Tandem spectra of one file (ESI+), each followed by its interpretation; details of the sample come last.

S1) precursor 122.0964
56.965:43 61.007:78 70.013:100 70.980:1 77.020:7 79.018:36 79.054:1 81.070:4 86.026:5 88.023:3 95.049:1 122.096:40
Tentative composition C8H12N+. Another ion of the same compound would help confirm this. Much of the strong signal is not assigned to this ion. tR 602 s.

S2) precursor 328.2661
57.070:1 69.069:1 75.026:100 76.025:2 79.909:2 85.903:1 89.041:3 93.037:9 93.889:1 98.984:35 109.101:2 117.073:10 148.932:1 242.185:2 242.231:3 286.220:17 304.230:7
Neutral losses: C3H6 to 286.220. Tentative composition C19H38NOS+. A better scan would help confirm this. tR 610 s.

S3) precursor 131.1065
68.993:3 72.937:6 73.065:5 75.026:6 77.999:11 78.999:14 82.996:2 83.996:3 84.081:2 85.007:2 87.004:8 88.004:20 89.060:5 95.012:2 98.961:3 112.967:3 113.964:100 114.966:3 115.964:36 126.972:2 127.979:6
Tentative composition C7H15O2+. Another ion of the same compound would help confirm this. Much of the strong signal is not assigned to this ion. tR 597 s.

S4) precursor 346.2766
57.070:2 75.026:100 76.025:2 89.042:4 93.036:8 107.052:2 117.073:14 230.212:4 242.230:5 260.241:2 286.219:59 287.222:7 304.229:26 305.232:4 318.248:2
Neutral losses: C3H6 to 304.229. Tentative composition C19H40NO2S+. Another ion of the same compound would help confirm this. tR 610 s.

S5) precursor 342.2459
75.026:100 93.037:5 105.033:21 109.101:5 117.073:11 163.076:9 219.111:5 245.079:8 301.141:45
Tentative composition C19H36NO2S+. Another ion of the same compound would help confirm this. tR 603 s.

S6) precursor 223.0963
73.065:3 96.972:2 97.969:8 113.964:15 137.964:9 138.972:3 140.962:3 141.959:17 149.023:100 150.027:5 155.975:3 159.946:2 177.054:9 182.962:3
Tentatively Diethyl phthalate, CCOC(=O)c1ccccc1C(=O)OCC (C12H14O4, [M+H]+). Likely class: Benzene and substituted derivatives. tR 594 s.
Possible structures for C12H14O4 [M+H]+ (probability): Diethyl phthalate, CCOC(=O)c1ccccc1C(=O)OCC (0.63); other (0.37)

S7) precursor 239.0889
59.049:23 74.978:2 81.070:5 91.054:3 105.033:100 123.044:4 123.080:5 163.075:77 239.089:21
Tentatively Lactone G (AA-DEG), O=C1CCCCC(=O)OCCOCCO1 (C10H16O5, [M+Na]+). Another ion of the same compound would help confirm this. tR 602 s.

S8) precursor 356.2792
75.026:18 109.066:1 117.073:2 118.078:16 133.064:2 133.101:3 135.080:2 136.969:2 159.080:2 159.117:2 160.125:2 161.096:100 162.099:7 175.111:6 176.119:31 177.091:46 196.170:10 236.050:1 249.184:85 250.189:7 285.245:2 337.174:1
Tentatively 1,4-bis(2-tert-butylperoxypropan-2-yl)benzene, CC(C)(C)OOC(C)(C)c1ccc(C(C)(C)OOC(C)(C)C)cc1 (C20H34O4, [M+NH4]+). tR 609 s.
Possible structures for C20H34O4 [M+NH4]+ (probability): 1,4-bis(2-tert-butylperoxypropan-2-yl)benzene, CC(C)(C)OOC(C)(C)c1ccc(C(C)(C)OOC(C)(C)C)cc1 (0.56); other (0.44)

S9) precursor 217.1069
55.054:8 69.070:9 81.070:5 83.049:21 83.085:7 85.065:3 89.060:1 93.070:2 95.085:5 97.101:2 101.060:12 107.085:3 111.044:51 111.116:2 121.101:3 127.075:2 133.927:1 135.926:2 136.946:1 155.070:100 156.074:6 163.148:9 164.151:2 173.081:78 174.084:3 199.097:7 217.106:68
[M+H]+ of C10H16O5; a weak lead is Lactone G (AA-DEG), O=C1CCCCC(=O)OCCOCCO1 or something close to it. tR 595 s.
Possible structures (probability): Lactone G (AA-DEG), O=C1CCCCC(=O)OCCOCCO1 as [M+H]+ (0.46); bis(2-hydroxyethyl) hexanedioate, O=C(CCCCC(=O)OCCO)OCCO as [M+H-H2O]+ (0.07); 6-[2-(2-hydroxyethoxy)ethoxy]-6-oxohexanoic acid, O=C(O)CCCCC(=O)OCCOCCO as [M+H-H2O]+ (0.06); other (0.41)

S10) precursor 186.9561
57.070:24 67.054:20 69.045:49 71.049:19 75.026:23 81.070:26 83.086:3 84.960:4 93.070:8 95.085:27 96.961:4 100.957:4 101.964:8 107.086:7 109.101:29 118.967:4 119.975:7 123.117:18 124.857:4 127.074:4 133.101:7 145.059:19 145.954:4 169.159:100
Not annotated. tR 597 s.

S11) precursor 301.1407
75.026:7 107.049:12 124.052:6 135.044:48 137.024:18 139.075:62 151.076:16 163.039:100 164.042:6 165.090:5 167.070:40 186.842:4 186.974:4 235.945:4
Tentatively heptyl 3-(3,4-dihydroxyphenyl)-2-propenoate, CCCCCCCOC(=O)C=Cc1ccc(O)c(O)c1 (C16H22O4, [M+Na]+). tR 611 s.
Possible structures for C16H22O4 [M+Na]+ (probability): heptyl 3-(3,4-dihydroxyphenyl)-2-propenoate, CCCCCCCOC(=O)C=Cc1ccc(O)c(O)c1 (0.66); other (0.34)

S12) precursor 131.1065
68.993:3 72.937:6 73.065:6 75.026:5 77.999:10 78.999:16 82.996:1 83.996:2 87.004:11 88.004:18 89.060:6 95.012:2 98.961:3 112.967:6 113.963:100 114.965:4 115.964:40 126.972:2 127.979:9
The ion is C7H15O2+. Another ion of the same compound would help confirm this. Much of the strong signal is not assigned to this ion. tR 610 s.

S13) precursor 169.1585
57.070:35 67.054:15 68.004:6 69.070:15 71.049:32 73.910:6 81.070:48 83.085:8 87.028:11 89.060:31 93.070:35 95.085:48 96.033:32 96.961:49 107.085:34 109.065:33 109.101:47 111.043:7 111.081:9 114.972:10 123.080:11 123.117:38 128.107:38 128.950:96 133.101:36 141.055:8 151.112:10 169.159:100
Neutral losses: C2H6O to 123.117. C11H21O+; most likely C11H20O as [M+H]+. No structure assigned. tR 611 s.

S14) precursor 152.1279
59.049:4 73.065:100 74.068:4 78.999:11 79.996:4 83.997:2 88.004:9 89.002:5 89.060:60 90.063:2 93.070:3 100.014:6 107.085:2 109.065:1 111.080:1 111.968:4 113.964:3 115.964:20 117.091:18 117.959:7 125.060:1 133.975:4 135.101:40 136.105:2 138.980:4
Neutral losses: NH3 to 135.101, H2O + NH3 to 117.091. Tentatively 2-(2-Ethoxyethoxy)ethanol, CCOCCOCCO (C6H14O3, [M+NH4]+). tR 598 s.
Possible structures for C6H14O3 [M+NH4]+ (probability): 2-(2-Ethoxyethoxy)ethanol, CCOCCOCCO (0.67); other (0.33)

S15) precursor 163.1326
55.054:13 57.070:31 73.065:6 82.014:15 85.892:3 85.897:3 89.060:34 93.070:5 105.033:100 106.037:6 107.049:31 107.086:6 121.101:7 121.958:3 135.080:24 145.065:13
C8H19O3+; most likely C8H18O3 as [M+H]+. No structure assigned. Much of the strong signal is not assigned to this ion. tR 610 s.

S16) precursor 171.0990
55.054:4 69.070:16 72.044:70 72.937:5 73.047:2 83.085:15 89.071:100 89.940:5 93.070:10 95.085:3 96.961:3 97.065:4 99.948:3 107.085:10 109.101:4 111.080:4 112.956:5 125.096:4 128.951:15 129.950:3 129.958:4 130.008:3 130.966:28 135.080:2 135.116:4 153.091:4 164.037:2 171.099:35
Tentative composition C7H16NaO3+. Another ion of the same compound would help confirm this. tR 596 s.

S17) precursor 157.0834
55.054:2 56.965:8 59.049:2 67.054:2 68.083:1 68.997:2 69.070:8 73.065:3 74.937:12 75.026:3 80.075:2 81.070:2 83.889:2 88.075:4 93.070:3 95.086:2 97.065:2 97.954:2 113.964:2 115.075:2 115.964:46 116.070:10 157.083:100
The ion is C6H14NaO3+. Another ion of the same compound would help confirm this. tR 600 s.

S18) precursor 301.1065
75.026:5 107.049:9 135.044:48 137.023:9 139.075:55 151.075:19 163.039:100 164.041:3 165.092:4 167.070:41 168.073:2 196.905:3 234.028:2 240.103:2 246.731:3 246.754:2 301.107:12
[M+H]+ of C17H16O5; a weak lead is 3-(3,4-dimethoxyphenyl)-7-hydroxy-2,3-dihydrochromen-4-one, COc1ccc(C2COc3cc(O)ccc3C2=O)cc1OC or something close to it. Likely class: Isoflavonoids. tR 608 s.
Possible structures for C17H16O5 [M+H]+ (probability): 3-(3,4-dimethoxyphenyl)-7-hydroxy-2,3-dihydrochromen-4-one, COc1ccc(C2COc3cc(O)ccc3C2=O)cc1OC (0.15); COc1ccc(C2COc3cc(O)ccc3C2=O)c(OC)c1 (0.05); other (0.80)

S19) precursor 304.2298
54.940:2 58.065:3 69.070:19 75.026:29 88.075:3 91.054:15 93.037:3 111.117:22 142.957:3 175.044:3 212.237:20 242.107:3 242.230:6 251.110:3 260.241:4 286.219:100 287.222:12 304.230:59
Neutral losses: H2O to 286.219. Small ions: 111.117 C8H15+, 91.054 C7H7+, 69.070 C5H9+. Commonly read as 91.054 (benzyl or tropylium), though other structures fit. Formula candidates: C16H34NO2S+ (74% of fragment height). The first would be C16H33NO2S as [M+H]+. tR 606 s.

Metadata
Organisms in the study include: Aspergillaceae sp., Meruliaceae sp.
MS platform: Q Exactive Plus
Sample metadata: material: surface swab of wetted wood coupon (microbial growth); method: reverse phase LC-MS/MS, Q Exactive Plus; extract: ethanol swab extract
Study: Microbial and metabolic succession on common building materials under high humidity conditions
Keywords: metabolomics, built environment, wood
